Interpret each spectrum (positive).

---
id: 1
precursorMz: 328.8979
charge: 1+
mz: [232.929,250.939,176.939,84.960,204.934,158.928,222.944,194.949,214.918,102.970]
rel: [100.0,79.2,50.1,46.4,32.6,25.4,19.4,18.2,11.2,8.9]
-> Likely inorganic or metal-containing ion. Estimated probability 0.80. Elutes at 0.9 min.

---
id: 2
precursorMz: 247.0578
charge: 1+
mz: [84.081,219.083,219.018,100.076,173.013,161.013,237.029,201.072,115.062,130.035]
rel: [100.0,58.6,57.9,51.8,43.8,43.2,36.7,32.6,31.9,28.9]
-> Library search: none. No formula scored well. By mass alone: 100.076 C5H10NO+, 84.081 C5H10N+. Commonly read as 84.081 (lysine or pipecolate immonium), though other structures fit. Elutes at 1.0 min.

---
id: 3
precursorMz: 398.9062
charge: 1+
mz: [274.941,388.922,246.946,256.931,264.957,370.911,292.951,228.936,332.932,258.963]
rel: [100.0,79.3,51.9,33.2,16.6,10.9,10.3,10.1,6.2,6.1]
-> Likely inorganic or metal-containing ion. Estimated probability 0.80. Elutes at 0.9 min.

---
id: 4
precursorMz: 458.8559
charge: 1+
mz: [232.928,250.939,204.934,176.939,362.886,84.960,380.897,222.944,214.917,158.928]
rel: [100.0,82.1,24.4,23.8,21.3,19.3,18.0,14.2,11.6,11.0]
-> Likely inorganic or metal-containing ion. Estimated probability 0.80. Elutes at 0.9 min.

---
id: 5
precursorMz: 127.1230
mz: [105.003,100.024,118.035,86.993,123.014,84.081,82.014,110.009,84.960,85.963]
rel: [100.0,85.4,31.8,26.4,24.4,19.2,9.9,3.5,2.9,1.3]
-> Ion formula C7H15N2+; adduct and structure open. Another ion of the same compound would help confirm this. Much of the strong signal is not assigned to this ion. Elutes at 0.9 min.

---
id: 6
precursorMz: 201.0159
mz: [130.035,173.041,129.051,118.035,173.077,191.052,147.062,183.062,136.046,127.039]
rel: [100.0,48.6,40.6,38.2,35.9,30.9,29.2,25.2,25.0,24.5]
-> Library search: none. No formula scored well. Elutes at 1.1 min.

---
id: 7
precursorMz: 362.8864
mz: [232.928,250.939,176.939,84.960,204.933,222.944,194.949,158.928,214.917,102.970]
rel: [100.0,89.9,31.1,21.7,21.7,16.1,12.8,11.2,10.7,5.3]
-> Likely inorganic or metal-containing ion. Estimated probability 0.80. Elutes at 0.9 min.

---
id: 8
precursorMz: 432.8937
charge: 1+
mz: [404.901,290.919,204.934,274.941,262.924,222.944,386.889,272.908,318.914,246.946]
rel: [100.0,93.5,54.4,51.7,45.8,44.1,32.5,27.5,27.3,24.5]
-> Likely inorganic or metal-containing ion. Estimated probability 0.80. Elutes at 0.9 min.

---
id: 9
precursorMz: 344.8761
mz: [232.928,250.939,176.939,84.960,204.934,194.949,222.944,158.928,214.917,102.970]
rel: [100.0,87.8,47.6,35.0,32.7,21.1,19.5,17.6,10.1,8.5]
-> Likely inorganic or metal-containing ion. Estimated probability 0.80. Elutes at 0.9 min.

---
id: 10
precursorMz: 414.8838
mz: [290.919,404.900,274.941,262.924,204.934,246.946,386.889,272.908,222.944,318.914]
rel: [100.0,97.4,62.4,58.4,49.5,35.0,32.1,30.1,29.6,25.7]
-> Likely inorganic or metal-containing ion. Estimated probability 0.80. Elutes at 0.9 min.

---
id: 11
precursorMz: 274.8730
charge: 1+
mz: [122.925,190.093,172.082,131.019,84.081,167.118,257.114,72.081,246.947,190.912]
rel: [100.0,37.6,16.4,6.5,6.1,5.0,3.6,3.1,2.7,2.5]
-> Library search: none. No formula scored well. Elutes at 1.0 min.

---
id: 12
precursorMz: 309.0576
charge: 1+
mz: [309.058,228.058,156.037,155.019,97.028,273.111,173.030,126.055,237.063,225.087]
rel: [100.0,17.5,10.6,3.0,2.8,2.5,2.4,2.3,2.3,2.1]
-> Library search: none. No formula scored well. By mass alone: 97.028 C5H5O2+. Elutes at 1.1 min.

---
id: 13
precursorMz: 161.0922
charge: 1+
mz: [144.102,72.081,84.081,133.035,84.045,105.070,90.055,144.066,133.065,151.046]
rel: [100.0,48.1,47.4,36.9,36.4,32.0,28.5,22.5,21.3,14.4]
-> Ion C6H13N2O3+, likely [M+H]+ of C6H12N2O3; structure open. Elutes at 1.0 min.

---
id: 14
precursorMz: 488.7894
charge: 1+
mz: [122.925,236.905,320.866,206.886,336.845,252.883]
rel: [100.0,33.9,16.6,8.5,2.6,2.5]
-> Likely inorganic or metal-containing ion. Estimated probability 0.80. Elutes at 1.0 min.

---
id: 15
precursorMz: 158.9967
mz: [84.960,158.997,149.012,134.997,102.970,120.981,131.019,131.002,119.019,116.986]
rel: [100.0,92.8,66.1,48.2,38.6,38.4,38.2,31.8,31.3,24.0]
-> Likely inorganic or metal-containing ion. Estimated probability 0.80. Elutes at 0.9 min.

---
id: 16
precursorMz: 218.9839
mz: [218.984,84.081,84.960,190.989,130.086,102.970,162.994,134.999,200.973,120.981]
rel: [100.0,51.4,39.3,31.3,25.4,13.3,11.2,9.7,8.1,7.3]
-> Likely inorganic or metal-containing ion. A better scan would help confirm this. Estimated probability 0.78. Elutes at 1.0 min.

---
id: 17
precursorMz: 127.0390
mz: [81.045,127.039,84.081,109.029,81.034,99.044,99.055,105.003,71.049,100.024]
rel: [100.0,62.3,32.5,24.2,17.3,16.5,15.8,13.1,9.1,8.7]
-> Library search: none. No formula scored well. Precursor loses H2O to 109.029, CO to 99.044, CH2O2 to 81.034. By mass alone: 109.029 C6H5O2+, 99.044 C5H7O2+, 81.045 C4H5N2+, 81.034 C5H5O+, 71.049 C4H7O+. Elutes at 1.0 min.

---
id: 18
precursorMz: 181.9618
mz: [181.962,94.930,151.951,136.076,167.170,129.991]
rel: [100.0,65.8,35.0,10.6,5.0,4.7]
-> Likely inorganic or metal-containing ion. A better scan would help confirm this. Estimated probability 0.78. Elutes at 1.1 min.

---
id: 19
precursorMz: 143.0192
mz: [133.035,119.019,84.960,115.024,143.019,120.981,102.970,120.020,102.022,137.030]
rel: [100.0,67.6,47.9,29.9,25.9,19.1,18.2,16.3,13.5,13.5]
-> Reads as magnesium adduct ion (MgC4H7O4+). Estimated probability 0.67. Elutes at 0.9 min.

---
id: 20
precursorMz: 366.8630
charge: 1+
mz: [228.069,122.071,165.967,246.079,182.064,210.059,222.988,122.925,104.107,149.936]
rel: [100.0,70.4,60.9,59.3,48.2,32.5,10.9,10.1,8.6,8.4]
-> Likely inorganic or metal-containing ion. A better scan would help confirm this. Estimated probability 0.78. Elutes at 1.0 min.

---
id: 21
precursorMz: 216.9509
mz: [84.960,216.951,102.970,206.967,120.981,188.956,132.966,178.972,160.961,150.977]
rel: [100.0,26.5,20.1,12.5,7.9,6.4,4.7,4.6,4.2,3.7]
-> Likely inorganic or metal-containing ion. Estimated probability 0.80. Elutes at 1.0 min.

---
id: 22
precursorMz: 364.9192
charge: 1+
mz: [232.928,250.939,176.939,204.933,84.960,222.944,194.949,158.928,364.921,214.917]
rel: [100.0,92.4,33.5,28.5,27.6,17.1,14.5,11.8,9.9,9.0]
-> Likely inorganic or metal-containing ion. Estimated probability 0.80. Elutes at 0.9 min.

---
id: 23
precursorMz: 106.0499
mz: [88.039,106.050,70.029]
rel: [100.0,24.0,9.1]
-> [M+H]+ of C3H7NO3, probably SERINE, NC(CO)C(=O)O. Estimated probability 0.75. Elutes at 1.1 min.
Structure candidates for C3H7NO3 [M+H]+, most likely first: SERINE, NC(CO)C(=O)O (0.75); none of these (0.25)
Annotated peaks: 70.029 C3H4NO+ loss of 2 H2O; 88.039 C3H6NO2+ loss of H2O; 106.050 C3H8NO3+ precursor

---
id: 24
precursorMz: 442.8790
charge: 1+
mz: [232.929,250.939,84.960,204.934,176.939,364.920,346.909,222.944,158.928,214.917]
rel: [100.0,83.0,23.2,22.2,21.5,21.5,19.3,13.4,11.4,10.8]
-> Likely inorganic or metal-containing ion. Estimated probability 0.80. Elutes at 0.9 min.

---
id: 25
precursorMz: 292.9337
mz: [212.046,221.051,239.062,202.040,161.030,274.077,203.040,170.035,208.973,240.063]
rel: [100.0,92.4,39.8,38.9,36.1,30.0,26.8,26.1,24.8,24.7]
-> Likely inorganic or metal-containing ion. A better scan would help confirm this. Estimated probability 0.78. Elutes at 1.1 min.

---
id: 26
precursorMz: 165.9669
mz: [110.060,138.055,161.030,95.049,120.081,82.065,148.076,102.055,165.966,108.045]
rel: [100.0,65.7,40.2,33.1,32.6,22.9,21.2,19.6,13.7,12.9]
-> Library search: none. No formula scored well. Elutes at 1.1 min.

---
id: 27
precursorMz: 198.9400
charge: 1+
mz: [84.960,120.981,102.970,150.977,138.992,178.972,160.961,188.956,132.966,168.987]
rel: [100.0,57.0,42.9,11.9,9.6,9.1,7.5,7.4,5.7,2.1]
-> Likely inorganic or metal-containing ion. Estimated probability 0.80. Elutes at 1.0 min.

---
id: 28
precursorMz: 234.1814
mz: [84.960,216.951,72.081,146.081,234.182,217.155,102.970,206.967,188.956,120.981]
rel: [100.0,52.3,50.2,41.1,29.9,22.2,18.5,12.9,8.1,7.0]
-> Ion formula C10H24N3O3+; adduct and structure open. A better scan would help confirm this. Much of the strong signal is not assigned to this ion. Elutes at 0.9 min.

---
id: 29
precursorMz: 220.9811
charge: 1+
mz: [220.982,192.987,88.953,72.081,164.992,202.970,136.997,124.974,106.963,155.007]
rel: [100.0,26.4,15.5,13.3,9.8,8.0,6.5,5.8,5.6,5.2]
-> Likely inorganic or metal-containing ion. Estimated probability 0.80. Elutes at 0.9 min.

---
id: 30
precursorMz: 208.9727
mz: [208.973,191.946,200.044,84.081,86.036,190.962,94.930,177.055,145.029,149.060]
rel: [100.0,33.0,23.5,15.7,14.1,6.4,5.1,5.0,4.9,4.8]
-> Likely inorganic or metal-containing ion. A better scan would help confirm this. Estimated probability 0.78. Elutes at 1.1 min.

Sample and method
Species named by the depositors: Solanum lycopersicum
MS platform: Q Exactive
Extract: methanol-water (1:1)
Method: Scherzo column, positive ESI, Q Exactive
Data set: Tomato Endophyte Positive Mode
